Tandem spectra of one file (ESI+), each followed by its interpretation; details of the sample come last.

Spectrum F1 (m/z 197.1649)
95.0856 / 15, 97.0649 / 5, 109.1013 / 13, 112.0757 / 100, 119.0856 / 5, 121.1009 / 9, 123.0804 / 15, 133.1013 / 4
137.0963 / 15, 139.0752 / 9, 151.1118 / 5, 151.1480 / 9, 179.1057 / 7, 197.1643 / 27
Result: Ion C11H21N2O+, likely [M+H]+ of C11H20N2O; structure open. tR 483 s.
Peaks: 95.0856 C7H11+ (loss of C4H10N2O); 97.0649 C6H9O+ (loss of C5H12N2); 109.1013 C8H13+ (loss of C3H8N2O); 112.0757 C6H10NO+ (loss of C5H11N); 119.0856 C9H11+ (loss of C2H10N2O); 121.1009 C9H13+ (loss of C2H8N2O); 133.1013 C10H13+ (loss of CH8N2O); 137.0963 C9H13O+ (loss of C2H8N2); 151.1118 C10H15O+ (loss of CH6N2); 197.1643 precursor
Ranked candidates for C11H20N2O [M+H]+: di(piperidin-1-yl)methanone, O=C(N1CCCCC1)N1CCCCC1: 38%; other: 62%

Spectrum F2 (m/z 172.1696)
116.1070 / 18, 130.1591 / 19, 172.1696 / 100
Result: Ion C10H22NO+, likely [M+H]+ of C10H21NO; structure open. tR 502 s.
Peaks: 116.1070 C6H14NO+ (loss of C4H8); 130.1591 C8H20N+ (loss of C2H2O); 172.1696 precursor
Ranked candidates for C10H21NO [M+H]+: N,N-Dibutylacetamide, CCCCN(CCCC)C(C)=O: 39%; other: 61%

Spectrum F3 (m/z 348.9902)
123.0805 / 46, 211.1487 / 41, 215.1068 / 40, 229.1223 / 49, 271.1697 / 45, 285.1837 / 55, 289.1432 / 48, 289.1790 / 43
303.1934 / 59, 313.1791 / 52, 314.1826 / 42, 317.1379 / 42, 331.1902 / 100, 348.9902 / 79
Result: Ion formula probably C9H18Cl3NaO4P+. This ion alone may not settle the call. Much of the strong signal is not assigned to this ion. tR 562 s.

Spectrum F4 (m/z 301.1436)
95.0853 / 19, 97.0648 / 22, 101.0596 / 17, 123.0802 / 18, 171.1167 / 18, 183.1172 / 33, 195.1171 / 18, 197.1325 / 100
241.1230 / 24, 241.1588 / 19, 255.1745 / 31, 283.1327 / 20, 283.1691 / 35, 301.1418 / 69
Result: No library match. No formula scored well. Mass differences fit H2O to 283.1327, C2H4O2 to 241.1230. By mass alone: 171.1167 C13H15+, 101.0596 C5H9O2+, 97.0648 C6H9O+, 95.0853 C7H11+. tR 570 s.

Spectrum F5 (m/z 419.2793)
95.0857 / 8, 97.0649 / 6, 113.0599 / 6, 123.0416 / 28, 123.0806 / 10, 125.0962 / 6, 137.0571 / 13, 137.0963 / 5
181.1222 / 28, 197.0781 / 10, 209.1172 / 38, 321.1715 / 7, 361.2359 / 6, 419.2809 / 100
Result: [M+H]+ of C25H38O5; a weak lead is smenopyrone, CCc1oc(C(C)C(O)C(C)C2=C(C)C(=O)C(C)C(C(C)CC)O2)c(C)c(=O)c1C or something close to it. tR 604 s.
Peaks: 95.0857 C7H11+; 97.0649 C6H9O+; 113.0599 C6H9O2+; 125.0962 C8H13O+; 137.0963 C9H13O+; 181.1222 C11H17O2+; 209.1172 C12H17O3+; 419.2809 precursor
Ranked candidates for C25H38O5 [M+H]+: smenopyrone, CCc1oc(C(C)C(O)C(C)C2=C(C)C(=O)C(C)C(C(C)CC)O2)c(C)c(=O)c1C: 50%; other: 50%

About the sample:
Source given for the study: environmental samples
MS platform: Q Exactive
Preparation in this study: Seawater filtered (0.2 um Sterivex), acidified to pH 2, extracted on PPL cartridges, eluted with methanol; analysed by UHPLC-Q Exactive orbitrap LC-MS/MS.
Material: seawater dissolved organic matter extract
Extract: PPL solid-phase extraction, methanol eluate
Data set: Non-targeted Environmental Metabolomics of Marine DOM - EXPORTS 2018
